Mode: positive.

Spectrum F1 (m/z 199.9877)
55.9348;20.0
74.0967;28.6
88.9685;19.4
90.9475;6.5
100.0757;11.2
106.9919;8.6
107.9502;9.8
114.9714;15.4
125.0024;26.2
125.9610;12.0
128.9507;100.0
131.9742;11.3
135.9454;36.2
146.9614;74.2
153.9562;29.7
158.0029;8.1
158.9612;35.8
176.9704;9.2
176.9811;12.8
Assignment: Likely inorganic or metal-containing ion. tR 3.2 min.

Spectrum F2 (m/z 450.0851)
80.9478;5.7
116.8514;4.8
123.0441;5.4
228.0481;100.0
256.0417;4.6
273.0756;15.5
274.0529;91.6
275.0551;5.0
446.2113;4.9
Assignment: Neutral losses: C6H8O6 to 274.0529. Low-mass fragments fit 123.0441 C7H7O2+. No formula scored well. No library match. tR 3.2 min.

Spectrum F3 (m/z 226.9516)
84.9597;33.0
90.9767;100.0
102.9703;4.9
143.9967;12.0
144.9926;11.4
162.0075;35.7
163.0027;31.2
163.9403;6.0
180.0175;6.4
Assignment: Likely salt cluster ion: C3HO4F3Na3+. tR 3.2 min.

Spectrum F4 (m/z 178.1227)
58.0656;16.5 "C3H8N+"
88.0216;10.3
91.0543;13.9 "C7H7+ loss of C4H9NO"
119.0491;59.1 "C8H7O+ loss of C3H9N"
155.9746;6.5
172.9530;5.4
178.1226;100.0 "C11H16NO+ (precursor)"
Assignment: Best ion formula, uncertain: C11H16NO+. This spectrum alone may not be enough to confirm it. tR 3.2 min.
Possible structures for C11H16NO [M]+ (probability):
  (2-formylphenyl)methyl-trimethylazanium, C[N+](C)(C)Cc1ccccc1C=O 24%
  (3-formylphenyl)methyl-trimethylazanium, C[N+](C)(C)Cc1cccc(C=O)c1 20%
  trimethyl(phenacyl)azanium, C[N+](C)(C)CC(=O)c1ccccc1 7%
  (4-formylphenyl)methyl-trimethylazanium, C[N+](C)(C)Cc1ccc(C=O)cc1 6%
  not listed 43%

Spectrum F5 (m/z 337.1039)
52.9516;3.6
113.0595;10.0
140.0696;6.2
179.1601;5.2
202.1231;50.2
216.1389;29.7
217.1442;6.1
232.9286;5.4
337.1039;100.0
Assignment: Ion formula C18H18NaO5+; adduct and structure open. This ion alone may not settle the call. tR 3.2 min.

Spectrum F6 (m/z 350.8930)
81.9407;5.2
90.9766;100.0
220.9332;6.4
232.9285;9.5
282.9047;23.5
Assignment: Likely inorganic or metal-containing ion. tR 3.3 min.

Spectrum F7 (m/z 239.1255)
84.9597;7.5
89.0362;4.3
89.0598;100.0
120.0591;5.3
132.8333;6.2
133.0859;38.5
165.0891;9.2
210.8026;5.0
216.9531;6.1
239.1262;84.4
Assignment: Low-mass fragments fit 133.0859 C6H13O3+, 89.0598 C4H9O2+. Formula candidates: C11H20NaO4+ (score 0.09, explains 64%). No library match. tR 3.3 min.

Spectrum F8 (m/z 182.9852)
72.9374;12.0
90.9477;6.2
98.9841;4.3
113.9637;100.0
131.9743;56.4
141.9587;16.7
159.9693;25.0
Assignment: Likely inorganic or metal-containing ion. tR 3.3 min.

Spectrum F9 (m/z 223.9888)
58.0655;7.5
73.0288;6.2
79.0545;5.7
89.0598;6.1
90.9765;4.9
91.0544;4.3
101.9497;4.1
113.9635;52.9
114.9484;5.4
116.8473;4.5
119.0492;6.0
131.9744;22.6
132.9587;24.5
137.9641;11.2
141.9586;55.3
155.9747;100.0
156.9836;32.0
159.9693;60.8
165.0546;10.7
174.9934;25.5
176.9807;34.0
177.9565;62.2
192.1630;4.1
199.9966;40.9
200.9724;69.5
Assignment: Likely inorganic or metal-containing ion. tR 3.3 min.

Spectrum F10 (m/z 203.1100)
55.0547;46.7 "C4H7+"
60.0448;100.0
61.0111;29.9 "C2H5S+"
69.0702;7.5 "C5H9+"
81.0702;6.0 "C6H9+"
83.0857;31.0 "C6H11+"
84.0445;6.5
84.9598;48.4
85.0286;7.6 "C4H5O2+"
97.1013;80.1 "C7H13+"
102.9702;7.3
107.0858;9.2 "C8H11+ loss of C2H8O2S"
112.9908;4.6
114.0543;4.7
125.0961;46.7 "C8H13O+ loss of C2H6OS"
139.9819;51.4
143.1070;5.4 "C8H15O2+ loss of C2H4S"
143.9968;9.6
162.0072;27.5
163.0008;9.0
196.8951;5.6
Assignment: Ion formula C10H19O2S+; adduct and structure open. A better scan would help confirm this. tR 3.3 min.

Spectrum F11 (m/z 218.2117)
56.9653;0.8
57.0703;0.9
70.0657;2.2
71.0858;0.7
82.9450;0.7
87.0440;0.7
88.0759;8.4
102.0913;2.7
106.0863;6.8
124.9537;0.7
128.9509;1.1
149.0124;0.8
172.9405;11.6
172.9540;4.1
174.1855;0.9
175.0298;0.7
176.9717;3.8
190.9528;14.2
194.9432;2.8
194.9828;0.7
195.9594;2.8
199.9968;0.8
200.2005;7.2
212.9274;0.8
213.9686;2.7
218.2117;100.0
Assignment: Ion formula C12H28NO2+; adduct and structure open. tR 3.3 min.

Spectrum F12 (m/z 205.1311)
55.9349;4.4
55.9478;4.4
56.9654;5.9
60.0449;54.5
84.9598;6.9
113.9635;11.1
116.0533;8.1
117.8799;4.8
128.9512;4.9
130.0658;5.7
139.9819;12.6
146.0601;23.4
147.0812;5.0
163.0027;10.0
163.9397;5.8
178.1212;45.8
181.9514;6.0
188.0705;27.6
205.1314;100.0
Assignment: Neutral losses: HCN to 178.1212. Low-mass fragments fit 60.0449 C2H6NO+. No formula scored well. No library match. tR 3.3 min.

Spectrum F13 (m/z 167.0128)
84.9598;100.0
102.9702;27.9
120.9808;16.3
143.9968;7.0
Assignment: Likely inorganic or metal-containing ion. tR 3.4 min.

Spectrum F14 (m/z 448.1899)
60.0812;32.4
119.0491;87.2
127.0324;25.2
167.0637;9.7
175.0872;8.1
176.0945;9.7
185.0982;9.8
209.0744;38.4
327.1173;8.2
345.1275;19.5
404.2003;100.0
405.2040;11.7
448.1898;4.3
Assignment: Neutral losses: CO2 to 404.2003. Formula candidates: C22H30N3O5S+ (score 0.76, explains 88%). The first would be C22H29N3O5S as [M+H]+. Assuming C22H30N3O5S+: peaks explained: 404.2003 C21H30N3O3S+, 345.1275 C18H21N2O3S+, 327.1173 C18H19N2O2S+, 209.0744 C10H13N2OS+, 175.0872 C10H11N2O+, 167.0637 C8H11N2S+, 127.0324 C5H7N2S+, 119.0491 C8H7O+, 60.0812 C3H10N+. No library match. tR 3.4 min.

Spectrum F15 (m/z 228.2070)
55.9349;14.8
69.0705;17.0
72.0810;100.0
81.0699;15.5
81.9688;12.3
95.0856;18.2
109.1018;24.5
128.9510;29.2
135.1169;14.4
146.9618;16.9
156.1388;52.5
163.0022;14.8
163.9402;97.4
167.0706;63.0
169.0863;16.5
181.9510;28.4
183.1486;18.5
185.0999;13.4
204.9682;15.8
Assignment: Best ion formula, uncertain: C12H26N3O+. A better scan would help confirm this. tR 3.4 min.

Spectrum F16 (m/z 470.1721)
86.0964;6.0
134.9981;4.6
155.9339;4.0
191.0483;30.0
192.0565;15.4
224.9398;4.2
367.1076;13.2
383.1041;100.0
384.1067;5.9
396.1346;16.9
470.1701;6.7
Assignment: Low-mass fragments fit 86.0964 C5H12N+. Formula candidates: C22H29N3NaO5S+ (score 0.09, explains 76%). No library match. tR 3.4 min.

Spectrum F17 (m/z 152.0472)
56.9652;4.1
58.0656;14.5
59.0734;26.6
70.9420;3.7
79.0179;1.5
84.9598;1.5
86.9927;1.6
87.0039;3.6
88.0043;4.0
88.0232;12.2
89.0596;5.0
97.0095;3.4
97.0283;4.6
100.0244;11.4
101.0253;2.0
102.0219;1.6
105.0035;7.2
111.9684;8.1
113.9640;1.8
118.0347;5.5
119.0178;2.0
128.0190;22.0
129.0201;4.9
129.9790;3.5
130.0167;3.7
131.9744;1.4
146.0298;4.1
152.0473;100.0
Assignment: Low-mass fragments fit 97.0283 C5H5O2+, 89.0596 C4H9O2+, 79.0179 C5H3O+, 58.0656 C3H8N+. No formula scored well. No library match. tR 3.4 min.

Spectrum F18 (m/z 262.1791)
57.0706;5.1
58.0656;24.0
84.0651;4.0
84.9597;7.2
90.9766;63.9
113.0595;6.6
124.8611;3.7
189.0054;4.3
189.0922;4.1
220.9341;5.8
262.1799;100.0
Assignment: Low-mass fragments fit 113.0595 C6H9O2+, 58.0656 C3H8N+. No formula scored well. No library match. tR 3.4 min.

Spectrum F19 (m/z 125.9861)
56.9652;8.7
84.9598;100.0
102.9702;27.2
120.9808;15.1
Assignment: Likely calcium adduct ion: CaC3H4NO2+. tR 3.4 min.
